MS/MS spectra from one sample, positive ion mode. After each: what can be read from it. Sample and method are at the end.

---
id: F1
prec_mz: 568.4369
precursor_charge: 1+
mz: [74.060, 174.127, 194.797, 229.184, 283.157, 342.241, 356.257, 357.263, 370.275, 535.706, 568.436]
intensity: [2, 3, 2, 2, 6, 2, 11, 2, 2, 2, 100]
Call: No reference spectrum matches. No confident formula. Small ions: 174.127 C12H16N+, 74.060 C3H8NO+. Retention 6.7 min.

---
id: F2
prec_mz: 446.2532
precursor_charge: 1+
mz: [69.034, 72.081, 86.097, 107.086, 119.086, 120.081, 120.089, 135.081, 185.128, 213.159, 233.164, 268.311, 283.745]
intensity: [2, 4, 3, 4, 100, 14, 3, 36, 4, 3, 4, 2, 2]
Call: Likely formula C25H32O6 ([M+NH4]+, ion C25H36NO6+). Retention 6.6 min.
Chance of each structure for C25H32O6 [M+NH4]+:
  13% Cc1ccc(C2OC(C(O)CO)C3OC(c4ccc(C)c(C)c4)OC(C)C3O2)cc1C
  9% Cc1ccc(C2OC3COC(c4ccc(C(C)C)cc4)OC3C(C(O)CO)O2)cc1C
  5% Cc1ccc(C2OCC3OC(c4ccc(C(C)C)cc4)OC(C(O)CO)C3O2)cc1C
  73% none of these
Peak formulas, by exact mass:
  135.081 C9H11O+
  119.086 C9H11+
  107.086 C8H11+

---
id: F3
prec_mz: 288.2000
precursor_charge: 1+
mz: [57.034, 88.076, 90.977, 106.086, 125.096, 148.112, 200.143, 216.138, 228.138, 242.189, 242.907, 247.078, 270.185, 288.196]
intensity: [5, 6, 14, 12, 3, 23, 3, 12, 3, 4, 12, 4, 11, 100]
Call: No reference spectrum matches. No confident formula. Small ions: 125.096 C8H13O+, 106.086 C4H12NO2+, 88.076 C4H10NO+, 57.034 C3H5O+. Retention 6.6 min.

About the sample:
Source: Escherichia coli
Instrument: Q Exactive
Preparation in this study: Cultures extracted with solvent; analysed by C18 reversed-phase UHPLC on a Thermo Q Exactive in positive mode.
Method: C18 RP-UHPLC positive, Q Exactive
Dataset: cheese cultures - Jan 2018
MassIVE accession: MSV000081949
